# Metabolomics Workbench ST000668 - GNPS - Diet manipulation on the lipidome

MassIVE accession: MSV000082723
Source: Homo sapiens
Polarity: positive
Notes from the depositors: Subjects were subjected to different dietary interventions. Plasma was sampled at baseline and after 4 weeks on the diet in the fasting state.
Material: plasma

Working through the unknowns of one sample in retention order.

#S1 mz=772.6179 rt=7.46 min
184.0733:22[C5H15NO4P+] 185.0758:1 770.1451:1 770.6031:17 772.6171:100[precursor]
Identity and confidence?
Probably PC O-36:2, C44H86NO7P, as [M+H]+. Confidence 0.81.

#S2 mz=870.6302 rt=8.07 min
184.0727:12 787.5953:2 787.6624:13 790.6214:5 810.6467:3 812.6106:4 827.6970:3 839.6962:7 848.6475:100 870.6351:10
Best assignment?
Tentative composition C50H90NNaO7P+. This ion alone may not settle the call. Much of the strong signal is not assigned to this ion.

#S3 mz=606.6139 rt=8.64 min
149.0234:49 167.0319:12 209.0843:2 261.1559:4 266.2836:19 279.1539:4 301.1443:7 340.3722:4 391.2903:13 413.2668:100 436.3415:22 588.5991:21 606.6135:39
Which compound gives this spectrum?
Tentative composition C40H80NO2+. A better scan would help confirm this. Much of the strong signal is not assigned to this ion.

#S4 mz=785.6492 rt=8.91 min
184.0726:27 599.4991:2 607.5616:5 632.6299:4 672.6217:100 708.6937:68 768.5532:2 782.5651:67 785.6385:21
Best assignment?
Probably SM 40:2;O2, C45H89N2O6P, as [M+H]+.

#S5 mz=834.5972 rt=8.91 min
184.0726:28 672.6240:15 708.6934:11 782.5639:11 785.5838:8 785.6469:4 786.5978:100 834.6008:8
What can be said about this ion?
Tentative composition C48H85NO8P+.

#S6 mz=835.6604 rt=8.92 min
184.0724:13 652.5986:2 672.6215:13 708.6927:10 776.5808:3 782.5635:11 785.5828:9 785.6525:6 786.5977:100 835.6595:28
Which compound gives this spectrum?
Tentative composition C47H93N2NaO6P+. This ion alone may not settle the call.

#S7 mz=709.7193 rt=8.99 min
59.0626:24 252.2680:2 264.2679:25[C18H34N+] 282.2782:4[C18H36NO+] 341.2077:4 580.5363:19 602.6252:2 614.6203:9[C42H80NO+] 632.6324:100[C42H82NO2+] 633.6348:4 646.6453:3 647.4565:63 650.6417:32[C42H84NO3+] 664.6551:2 695.5406:3 695.7009:4
What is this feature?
A weak lead: Cer 45:1;O2, C45H89NO3, [M+NH4]+. Confidence 0.54.

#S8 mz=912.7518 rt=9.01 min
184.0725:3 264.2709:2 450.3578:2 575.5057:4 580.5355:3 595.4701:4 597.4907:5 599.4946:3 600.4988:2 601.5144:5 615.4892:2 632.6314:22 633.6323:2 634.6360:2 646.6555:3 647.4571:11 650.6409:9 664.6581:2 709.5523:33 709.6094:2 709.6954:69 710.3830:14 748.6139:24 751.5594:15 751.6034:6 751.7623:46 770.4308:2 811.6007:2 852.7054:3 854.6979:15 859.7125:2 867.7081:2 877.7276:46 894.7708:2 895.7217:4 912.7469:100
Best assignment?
Tentative composition C57H100NO7+. The selected precursor is its M+2 isotope peak.

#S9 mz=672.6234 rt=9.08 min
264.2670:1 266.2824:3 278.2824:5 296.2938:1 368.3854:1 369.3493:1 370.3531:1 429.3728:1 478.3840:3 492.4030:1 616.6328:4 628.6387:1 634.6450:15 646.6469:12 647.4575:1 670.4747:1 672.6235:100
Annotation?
Ion formula C42H83NNaO3+; adduct and structure open. A better scan would help confirm this.

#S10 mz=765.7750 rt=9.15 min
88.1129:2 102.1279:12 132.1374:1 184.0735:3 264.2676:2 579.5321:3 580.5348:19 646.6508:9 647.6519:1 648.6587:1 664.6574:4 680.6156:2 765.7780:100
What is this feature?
Small ions: 132.1374 C7H18NO+, 102.1279 C6H16N+, 88.1129 C5H14N+.

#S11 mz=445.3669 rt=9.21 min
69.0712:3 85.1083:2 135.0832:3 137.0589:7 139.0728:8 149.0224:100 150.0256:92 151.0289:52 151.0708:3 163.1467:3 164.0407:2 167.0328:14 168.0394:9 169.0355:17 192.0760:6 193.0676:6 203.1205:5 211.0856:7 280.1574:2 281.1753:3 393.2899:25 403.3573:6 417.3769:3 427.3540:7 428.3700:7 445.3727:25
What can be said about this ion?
Tentative composition C29H49O3+. Much of the strong signal is not assigned to this ion.

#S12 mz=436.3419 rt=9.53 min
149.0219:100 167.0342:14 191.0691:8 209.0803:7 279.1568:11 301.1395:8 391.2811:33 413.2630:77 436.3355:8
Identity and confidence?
Ion formula C26H46NO4+; adduct and structure open. A better scan would help confirm this.

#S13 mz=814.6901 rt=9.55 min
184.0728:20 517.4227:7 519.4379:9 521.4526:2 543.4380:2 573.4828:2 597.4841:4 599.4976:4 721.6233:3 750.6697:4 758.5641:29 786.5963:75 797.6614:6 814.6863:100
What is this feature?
Tentative composition C51H92NO6+.

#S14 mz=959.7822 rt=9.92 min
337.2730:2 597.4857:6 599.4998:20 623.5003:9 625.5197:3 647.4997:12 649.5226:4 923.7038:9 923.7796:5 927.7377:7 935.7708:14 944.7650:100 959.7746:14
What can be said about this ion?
Tentative composition C61H103N2O6+. This ion alone may not settle the call.

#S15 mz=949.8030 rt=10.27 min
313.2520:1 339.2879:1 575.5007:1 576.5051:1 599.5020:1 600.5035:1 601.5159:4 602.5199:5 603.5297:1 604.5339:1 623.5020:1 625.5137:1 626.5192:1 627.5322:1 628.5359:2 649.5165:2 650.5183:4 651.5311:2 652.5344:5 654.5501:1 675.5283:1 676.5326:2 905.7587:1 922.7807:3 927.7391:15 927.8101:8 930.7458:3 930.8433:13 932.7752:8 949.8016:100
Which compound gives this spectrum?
Ion formula C61H106NO6+; adduct and structure open. The selected precursor is its M+1 isotope peak.

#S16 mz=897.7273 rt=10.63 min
265.2503:4 575.4971:5[C39H68K+] 577.5146:100[C37H69O4+] 579.5292:3 603.5295:68[C41H72K+] 897.7245:13[precursor]
Annotation?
Tentative composition C55H102KO6+.
